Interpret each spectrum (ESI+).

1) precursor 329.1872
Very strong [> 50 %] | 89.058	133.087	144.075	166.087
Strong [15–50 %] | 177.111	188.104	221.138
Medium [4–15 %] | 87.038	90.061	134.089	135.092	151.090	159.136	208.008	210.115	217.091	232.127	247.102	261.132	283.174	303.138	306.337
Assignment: Best ion formula, uncertain: C19H25N2O3+. This scan alone may not settle the call. Much of the strong signal is not assigned to this ion. Retention 3.1 min.

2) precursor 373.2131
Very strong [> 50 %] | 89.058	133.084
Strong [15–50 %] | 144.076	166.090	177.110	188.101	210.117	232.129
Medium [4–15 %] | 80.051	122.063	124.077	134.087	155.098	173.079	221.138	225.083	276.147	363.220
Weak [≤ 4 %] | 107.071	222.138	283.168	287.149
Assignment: Probably not a sample metabolite as such: magnesium adduct ion, MgC11H33N4O8+. Confidence 0.58. Retention 3.2 min.

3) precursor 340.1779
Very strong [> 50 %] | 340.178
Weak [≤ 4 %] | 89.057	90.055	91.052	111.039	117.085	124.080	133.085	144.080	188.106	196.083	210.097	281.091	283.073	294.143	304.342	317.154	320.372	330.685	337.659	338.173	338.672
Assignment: Low-mass fragments fit 144.080 C10H10N+, 90.055 C3H8NO2+. No confident formula. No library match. Retention 3.0 min.

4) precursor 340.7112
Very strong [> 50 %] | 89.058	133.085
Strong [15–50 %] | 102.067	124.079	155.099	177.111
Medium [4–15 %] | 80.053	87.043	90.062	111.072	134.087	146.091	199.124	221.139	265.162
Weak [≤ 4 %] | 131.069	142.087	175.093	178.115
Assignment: Low-mass fragments fit 87.043 C4H7O2+. No confident formula. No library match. Retention 3.1 min.

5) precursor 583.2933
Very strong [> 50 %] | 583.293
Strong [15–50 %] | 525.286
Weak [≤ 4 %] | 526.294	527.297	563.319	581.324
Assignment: Best ion formula, uncertain: C34H39N4O5+. Confidence 0.60. Retention 2.9 min.
Chance of each structure for C34H38N4O5 [M+H]+: Avenciguat, CCOc1c(C(=O)O)cnn1-c1cccc(-c2cccc(C)c2OCc2ccc3c(c2C)CCN(C2CCOCC2)C3)n1 0.14; other 0.86
Peak assignments: 583.293 = C34H39N4O5+ precursor; 526.294 = C32H38N4O3+•; 525.286 = C32H37N4O3+

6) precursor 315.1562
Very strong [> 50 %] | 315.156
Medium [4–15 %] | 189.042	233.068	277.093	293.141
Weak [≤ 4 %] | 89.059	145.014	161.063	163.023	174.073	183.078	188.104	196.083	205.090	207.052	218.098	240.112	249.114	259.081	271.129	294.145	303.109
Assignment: Low-mass fragments fit 89.059 C4H9O2+. Possible markers: 89.059 (polyethylene glycol unit). No confident formula. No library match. Retention 3.0 min.

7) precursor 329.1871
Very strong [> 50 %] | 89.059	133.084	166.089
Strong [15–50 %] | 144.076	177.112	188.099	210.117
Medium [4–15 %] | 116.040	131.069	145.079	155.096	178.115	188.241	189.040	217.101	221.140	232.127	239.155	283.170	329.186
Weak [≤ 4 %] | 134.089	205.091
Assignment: Best ion formula, uncertain: C19H25N2O3+. This scan alone may not settle the call. Much of the strong signal is not assigned to this ion. Retention 3.0 min.

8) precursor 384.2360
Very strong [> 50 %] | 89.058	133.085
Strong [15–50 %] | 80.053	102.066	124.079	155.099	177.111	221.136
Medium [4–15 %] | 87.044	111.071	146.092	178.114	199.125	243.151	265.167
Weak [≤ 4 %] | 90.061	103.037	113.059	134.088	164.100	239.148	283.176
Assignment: Best ion formula, uncertain: C20H34NO6+. This scan alone may not settle the call. Retention 3.2 min.

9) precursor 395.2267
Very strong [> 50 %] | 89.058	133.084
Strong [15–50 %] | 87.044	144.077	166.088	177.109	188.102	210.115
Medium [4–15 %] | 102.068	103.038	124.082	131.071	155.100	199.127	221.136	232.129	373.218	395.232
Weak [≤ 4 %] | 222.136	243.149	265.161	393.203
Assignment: Best ion formula, uncertain: C18H35O9+. Another ion of the same compound would help confirm this. Much of the strong signal is not assigned to this ion. Retention 3.2 min.

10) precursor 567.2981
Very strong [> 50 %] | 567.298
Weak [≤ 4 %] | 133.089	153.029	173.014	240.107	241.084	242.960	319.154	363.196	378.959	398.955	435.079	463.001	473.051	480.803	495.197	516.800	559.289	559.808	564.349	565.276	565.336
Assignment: Best ion formula, uncertain: C24H48NaO13+. Another ion of the same compound would help confirm this. Retention 3.2 min.

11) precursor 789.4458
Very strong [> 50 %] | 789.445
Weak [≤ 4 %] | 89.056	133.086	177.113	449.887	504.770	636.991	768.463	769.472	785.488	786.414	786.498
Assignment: Best ion formula, uncertain: C34H70NaO18+. Another ion of the same compound would help confirm this. Retention 3.2 min.

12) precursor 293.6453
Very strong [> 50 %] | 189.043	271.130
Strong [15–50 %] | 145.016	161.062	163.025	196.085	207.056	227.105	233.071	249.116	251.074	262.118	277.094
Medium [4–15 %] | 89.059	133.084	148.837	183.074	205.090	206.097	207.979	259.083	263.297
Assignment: Low-mass fragments fit 89.059 C4H9O2+. No confident formula. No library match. Retention 2.9 min.

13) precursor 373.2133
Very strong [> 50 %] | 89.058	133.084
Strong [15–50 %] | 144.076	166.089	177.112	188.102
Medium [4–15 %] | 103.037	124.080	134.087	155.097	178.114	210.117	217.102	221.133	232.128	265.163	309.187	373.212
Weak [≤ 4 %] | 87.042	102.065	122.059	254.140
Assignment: Probably not a sample metabolite as such: magnesium adduct ion, MgC11H33N4O8+. Confidence 0.58. Retention 3.2 min.

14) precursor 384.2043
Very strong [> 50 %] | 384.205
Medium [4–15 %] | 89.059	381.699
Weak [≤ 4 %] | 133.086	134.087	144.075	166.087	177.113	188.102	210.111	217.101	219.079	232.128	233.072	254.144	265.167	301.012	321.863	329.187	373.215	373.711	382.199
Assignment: Low-mass fragments fit 166.087 C9H12NO2+, 89.059 C4H9O2+. Possible markers: 89.059 (polyethylene glycol unit). No confident formula. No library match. Retention 3.2 min.

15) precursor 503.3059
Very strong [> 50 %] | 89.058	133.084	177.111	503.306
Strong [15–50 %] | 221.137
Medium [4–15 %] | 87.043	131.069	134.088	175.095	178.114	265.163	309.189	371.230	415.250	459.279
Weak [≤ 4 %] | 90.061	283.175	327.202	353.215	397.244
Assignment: The ion is C22H47O12+. Retention 2.8 min.

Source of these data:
Source: Homo sapiens
Mass spectrometer: maXis
Study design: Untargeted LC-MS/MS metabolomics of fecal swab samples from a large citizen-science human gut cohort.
Material: feces
Clinical group: unhealthy (not otherwise specified)
Extract: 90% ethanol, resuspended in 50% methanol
Title: AmericanGut3K dataset
Repository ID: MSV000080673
